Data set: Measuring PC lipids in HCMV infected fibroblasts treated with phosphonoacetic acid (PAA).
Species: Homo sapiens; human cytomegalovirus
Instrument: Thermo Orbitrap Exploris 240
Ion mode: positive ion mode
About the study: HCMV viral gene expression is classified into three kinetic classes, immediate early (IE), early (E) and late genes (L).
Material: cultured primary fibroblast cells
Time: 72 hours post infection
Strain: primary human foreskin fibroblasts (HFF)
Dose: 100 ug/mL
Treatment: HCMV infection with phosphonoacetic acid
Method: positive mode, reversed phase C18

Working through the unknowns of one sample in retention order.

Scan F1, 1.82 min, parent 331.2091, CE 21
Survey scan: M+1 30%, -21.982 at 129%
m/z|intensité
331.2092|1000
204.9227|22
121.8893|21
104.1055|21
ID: Best ion formula, uncertain: C15H32NaO6+. Another ion of the same compound would help confirm this.

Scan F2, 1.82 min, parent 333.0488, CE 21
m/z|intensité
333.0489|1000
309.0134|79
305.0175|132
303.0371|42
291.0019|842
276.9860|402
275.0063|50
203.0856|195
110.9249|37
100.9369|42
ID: Likely metal adduct ion.

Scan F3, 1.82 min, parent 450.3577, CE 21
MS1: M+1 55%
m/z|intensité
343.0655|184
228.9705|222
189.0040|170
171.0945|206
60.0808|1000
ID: Best ion formula, uncertain: C27H48NO4+.

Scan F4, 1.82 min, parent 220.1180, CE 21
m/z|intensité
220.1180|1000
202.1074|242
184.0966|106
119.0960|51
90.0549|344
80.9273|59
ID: Neutral losses: H2O to 202.1074, 2 H2O to 184.0966. Tentatively pantothenic acid, CC(C)(CO)C(O)C(=O)NCCC(=O)O or a related isomer (C9H17NO5, [M+H]+).
Candidates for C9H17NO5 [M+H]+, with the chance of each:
  pantothenic acid, CC(C)(CO)C(O)C(=O)NCCC(=O)O (48%)
  none of these (52%)

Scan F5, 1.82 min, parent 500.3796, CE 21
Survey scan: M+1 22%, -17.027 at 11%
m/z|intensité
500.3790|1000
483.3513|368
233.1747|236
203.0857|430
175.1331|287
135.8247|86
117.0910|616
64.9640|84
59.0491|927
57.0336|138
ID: Likely PPG (8), CC(O)COC(C)COC(C)COC(C)COC(C)COC(C)COC(C)COC(C)CO (C24H50O9, [M+NH4]+). Likely class: Organooxygen compounds.
Candidates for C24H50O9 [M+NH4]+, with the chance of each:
  PPG (8), CC(O)COC(C)COC(C)COC(C)COC(C)COC(C)COC(C)COC(C)CO (86%)
  none of these (14%)

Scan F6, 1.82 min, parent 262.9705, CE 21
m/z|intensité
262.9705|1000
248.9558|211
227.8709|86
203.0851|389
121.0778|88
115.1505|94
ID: Likely inorganic or metal-containing ion. A better scan would help confirm this.

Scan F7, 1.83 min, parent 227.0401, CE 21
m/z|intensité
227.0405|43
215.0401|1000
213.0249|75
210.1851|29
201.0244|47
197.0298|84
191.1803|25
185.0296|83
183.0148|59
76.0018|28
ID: Ranked ion formulas (unconfirmed): C7H15O4S2+, score 0.43; C10H12ClN2S+, score 0.23. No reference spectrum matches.

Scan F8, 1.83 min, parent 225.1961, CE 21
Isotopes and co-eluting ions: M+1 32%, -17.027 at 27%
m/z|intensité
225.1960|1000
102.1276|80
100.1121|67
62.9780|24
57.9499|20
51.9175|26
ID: Ion C13H25N2O+, likely [M+H]+ of C13H24N2O; structure open.
Candidates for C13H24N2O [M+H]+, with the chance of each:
  Dicyclohexylurea, O=C(NC1CCCCC1)NC1CCCCC1 (38%)
  none of these (62%)

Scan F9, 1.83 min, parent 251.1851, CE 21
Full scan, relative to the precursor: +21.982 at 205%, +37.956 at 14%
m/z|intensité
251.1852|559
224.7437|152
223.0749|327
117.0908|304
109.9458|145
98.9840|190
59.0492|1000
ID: Tentatively Tetrapropylene glycol, CC(O)COC(C)COC(C)COC(C)CO (C12H26O5, [M+H]+). Likely class: Organooxygen compounds.
Candidates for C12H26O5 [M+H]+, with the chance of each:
  Tetrapropylene glycol, CC(O)COC(C)COC(C)COC(C)CO (50%)
  CC(O)COCC(C)OC(C)COCC(C)O (7%)
  1-[2-[2-(2-hydroxypropoxy)propoxy]propoxy]propan-2-ol, CC(O)COCC(C)OCC(C)OCC(C)O (6%)
  3-[3-[3-(3-hydroxypropoxy)propoxy]propoxy]propan-1-ol, OCCCOCCCOCCCOCCCO (4%)
  none of these (33%)

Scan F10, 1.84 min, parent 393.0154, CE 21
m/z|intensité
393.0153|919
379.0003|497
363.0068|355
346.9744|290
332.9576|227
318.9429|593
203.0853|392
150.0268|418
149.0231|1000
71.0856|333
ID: Neutral losses: C2H6O to 346.9744. Ranked ion formulas (unconfirmed): C16H11Cl2N4O4+, score 0.09. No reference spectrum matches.

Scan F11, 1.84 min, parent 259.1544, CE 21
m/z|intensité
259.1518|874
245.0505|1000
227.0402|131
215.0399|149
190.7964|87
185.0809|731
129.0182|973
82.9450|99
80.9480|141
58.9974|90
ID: Formula: undetermined. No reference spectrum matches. The spectrum may be mixed.

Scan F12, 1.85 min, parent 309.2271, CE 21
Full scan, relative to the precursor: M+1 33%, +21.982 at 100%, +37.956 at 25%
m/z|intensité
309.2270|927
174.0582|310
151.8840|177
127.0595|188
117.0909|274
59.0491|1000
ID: Likely PPG (5), CC(O)COC(C)COC(C)COC(C)COC(C)CO (C15H32O6, [M+H]+). Likely class: Organooxygen compounds.
Candidates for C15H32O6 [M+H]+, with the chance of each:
  PPG (5), CC(O)COC(C)COC(C)COC(C)COC(C)CO (81%)
  none of these (19%)

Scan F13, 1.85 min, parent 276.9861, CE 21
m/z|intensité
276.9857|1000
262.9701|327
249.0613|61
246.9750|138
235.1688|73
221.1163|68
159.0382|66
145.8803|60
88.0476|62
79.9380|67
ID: Likely inorganic or metal-containing ion. A better scan would help confirm this.

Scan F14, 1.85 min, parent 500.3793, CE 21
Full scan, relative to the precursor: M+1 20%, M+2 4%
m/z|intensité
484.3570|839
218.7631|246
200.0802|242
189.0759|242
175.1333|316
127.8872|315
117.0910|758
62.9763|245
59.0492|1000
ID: Tentatively PPG (8), CC(O)COC(C)COC(C)COC(C)COC(C)COC(C)COC(C)COC(C)CO (C24H50O9, [M+NH4]+).
Candidates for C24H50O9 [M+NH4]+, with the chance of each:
  PPG (8), CC(O)COC(C)COC(C)COC(C)COC(C)COC(C)COC(C)COC(C)CO (57%)
  none of these (43%)

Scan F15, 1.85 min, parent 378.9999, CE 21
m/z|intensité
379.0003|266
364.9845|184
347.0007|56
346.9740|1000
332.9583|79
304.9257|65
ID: Likely inorganic or metal-containing ion.

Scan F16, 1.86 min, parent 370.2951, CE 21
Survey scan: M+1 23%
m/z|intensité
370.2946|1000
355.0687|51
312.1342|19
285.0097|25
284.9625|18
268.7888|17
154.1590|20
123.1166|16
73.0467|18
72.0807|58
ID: Best ion formula, uncertain: C21H40NO4+.

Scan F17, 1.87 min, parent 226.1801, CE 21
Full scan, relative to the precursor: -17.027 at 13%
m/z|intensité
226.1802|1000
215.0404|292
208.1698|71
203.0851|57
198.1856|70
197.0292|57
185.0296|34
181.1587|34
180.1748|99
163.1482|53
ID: Neutral losses: H2O to 208.1698, CO to 198.1856, CH3NO to 181.1587, CH2O2 to 180.1748. Best ion formula, uncertain: C13H24NO2+. This spectrum alone may not be enough to confirm it.

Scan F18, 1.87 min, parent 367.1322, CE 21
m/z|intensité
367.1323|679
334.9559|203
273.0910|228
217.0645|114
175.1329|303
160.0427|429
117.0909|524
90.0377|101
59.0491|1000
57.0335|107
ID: Ion C17H23N2O5S+, likely [M+H]+ of C17H22N2O5S; structure open. A better scan would help confirm this. The spectrum may be mixed.

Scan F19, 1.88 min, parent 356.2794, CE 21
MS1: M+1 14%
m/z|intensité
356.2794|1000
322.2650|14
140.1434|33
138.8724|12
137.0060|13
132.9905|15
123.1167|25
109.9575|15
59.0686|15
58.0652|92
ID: Best ion formula, uncertain: C20H38NO4+. A better scan would help confirm this.
Candidates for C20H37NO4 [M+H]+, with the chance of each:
  CC1C(OC(=O)CCCCCCCCC(=O)O)CC(C)(C)N(C)C1C (11%)
  CCC(C)(CC(C)(C)C(=O)OC)C(=O)OC1CC(C)(C)NC(C)(C)C1 (4%)
  CCCCCCCC(C(=O)OC)C(=O)OC1CC(C)(C)NC(C)(C)C1 (3%)
  none of these (82%)

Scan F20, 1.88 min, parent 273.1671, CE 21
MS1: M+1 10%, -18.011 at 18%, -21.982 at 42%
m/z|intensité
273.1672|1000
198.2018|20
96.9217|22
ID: The ion is C12H26NaO5+. Another ion of the same compound would help confirm this.

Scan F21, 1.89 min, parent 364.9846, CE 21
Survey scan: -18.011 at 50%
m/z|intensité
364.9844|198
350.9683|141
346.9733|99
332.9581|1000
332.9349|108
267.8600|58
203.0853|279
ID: Likely inorganic or metal-containing ion.

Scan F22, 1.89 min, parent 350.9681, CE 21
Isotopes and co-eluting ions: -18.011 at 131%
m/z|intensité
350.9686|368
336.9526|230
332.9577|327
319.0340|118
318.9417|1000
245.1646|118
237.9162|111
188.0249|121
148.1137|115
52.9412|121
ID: Likely inorganic or metal-containing ion.

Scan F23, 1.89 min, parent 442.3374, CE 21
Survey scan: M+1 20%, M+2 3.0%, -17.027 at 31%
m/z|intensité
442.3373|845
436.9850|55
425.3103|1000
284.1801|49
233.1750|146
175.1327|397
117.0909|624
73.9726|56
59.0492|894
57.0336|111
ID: Neutral losses: NH3 to 425.3103. Likely PPG (7), CC(O)COC(C)COC(C)COC(C)COC(C)COC(C)COC(C)CO (C21H44O8, [M+NH4]+). Likely class: Organooxygen compounds.
Candidates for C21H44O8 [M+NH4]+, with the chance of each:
  PPG (7), CC(O)COC(C)COC(C)COC(C)COC(C)COC(C)COC(C)CO (83%)
  CC(O)COCC(C)OCC(C)OCC(C)OCC(C)OCC(C)OCC(C)O (3%)
  none of these (14%)

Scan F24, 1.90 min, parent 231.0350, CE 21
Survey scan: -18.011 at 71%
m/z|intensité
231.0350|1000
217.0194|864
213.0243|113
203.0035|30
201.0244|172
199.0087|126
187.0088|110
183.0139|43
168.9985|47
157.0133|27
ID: Likely metal adduct ion.

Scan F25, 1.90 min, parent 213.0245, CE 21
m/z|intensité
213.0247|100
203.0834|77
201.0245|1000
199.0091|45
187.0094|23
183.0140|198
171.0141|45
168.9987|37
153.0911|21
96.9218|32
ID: Neutral losses: CH2O to 183.0140. Ranked ion formulas (unconfirmed): C6H13O4S2+, score 0.51; C9H10ClN2S+, score 0.23. The first would be C6H12O4S2 as [M+H]+. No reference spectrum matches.

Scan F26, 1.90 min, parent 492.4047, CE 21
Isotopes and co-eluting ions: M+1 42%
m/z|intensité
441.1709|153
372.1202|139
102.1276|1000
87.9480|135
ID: Best ion formula, uncertain: C30H54NO4+.

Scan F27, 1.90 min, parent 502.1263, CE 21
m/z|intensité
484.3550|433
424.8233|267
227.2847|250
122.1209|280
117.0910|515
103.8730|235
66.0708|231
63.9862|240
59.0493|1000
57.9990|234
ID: Formula: undetermined. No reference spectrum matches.

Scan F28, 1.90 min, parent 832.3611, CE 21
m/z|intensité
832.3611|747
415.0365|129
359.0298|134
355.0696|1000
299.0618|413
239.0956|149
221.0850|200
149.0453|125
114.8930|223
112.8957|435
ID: Likely siloxane background ion. The spectrum may be mixed.

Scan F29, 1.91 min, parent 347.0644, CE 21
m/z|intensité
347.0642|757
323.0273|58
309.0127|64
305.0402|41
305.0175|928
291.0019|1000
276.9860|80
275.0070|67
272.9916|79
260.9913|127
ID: Neutral losses: C3H6 to 305.0175, C4H8 to 291.0019. Ranked ion formulas (unconfirmed): C18H20BrO2+, score 0.45. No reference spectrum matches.

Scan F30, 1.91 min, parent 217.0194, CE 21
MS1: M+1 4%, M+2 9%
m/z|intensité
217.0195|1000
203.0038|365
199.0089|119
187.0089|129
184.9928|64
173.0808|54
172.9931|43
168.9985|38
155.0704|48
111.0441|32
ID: Neutral losses: H2O to 199.0089, CH2O to 187.0089, CH4O to 184.9928. Ranked ion formulas (unconfirmed): C7H10N2O2PS+, score 0.24; C5H13O5S2+, score 0.14. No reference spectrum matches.

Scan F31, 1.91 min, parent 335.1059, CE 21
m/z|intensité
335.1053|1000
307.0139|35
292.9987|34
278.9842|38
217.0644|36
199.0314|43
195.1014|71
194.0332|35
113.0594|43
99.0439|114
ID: Tentatively Penicillin G, CC1(C)SC2C(NC(=O)Cc3ccccc3)C(=O)N2C1C(=O)O or a related isomer (C16H18N2O4S, [M+H]+). A better scan would help confirm this.
Candidates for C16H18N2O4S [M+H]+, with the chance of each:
  Penicillin G, CC1(C)SC2C(NC(=O)Cc3ccccc3)C(=O)N2C1C(=O)O (67%)
  benzylpenillic acid, CC1(C)SC2C(C(=O)O)N=C(Cc3ccccc3)N2C1C(=O)O (6%)
  benzylpenicillenic acid, CC(C)(S)C(NC=C1N=C(Cc2ccccc2)OC1=O)C(=O)O (5%)
  CC1(C)SC(C2N=C(Cc3ccccc3)OC2=O)NC1C(=O)O (3%)
  none of these (19%)

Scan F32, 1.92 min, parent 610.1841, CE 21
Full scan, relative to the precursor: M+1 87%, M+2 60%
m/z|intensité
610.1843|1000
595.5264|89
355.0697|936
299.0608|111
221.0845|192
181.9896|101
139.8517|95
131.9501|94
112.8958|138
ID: Likely siloxane background ion. A better scan would help confirm this.

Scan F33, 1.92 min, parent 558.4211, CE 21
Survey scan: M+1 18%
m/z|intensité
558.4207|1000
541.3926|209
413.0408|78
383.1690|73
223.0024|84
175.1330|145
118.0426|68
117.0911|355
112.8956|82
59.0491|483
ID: Likely PPG (9), CC(O)COC(C)COC(C)COC(C)COC(C)COC(C)COC(C)COC(C)COC(C)CO (C27H56O10, [M+NH4]+). Likely class: Organooxygen compounds.
Candidates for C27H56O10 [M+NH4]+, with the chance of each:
  PPG (9), CC(O)COC(C)COC(C)COC(C)COC(C)COC(C)COC(C)COC(C)COC(C)CO (82%)
  none of these (18%)

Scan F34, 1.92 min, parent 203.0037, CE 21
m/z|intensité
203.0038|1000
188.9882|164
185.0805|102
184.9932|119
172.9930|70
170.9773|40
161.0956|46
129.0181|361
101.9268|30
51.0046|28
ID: Neutral losses: H2O to 184.9932, CH2O to 172.9930, CH4O to 170.9773. Formula: undetermined. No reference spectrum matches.
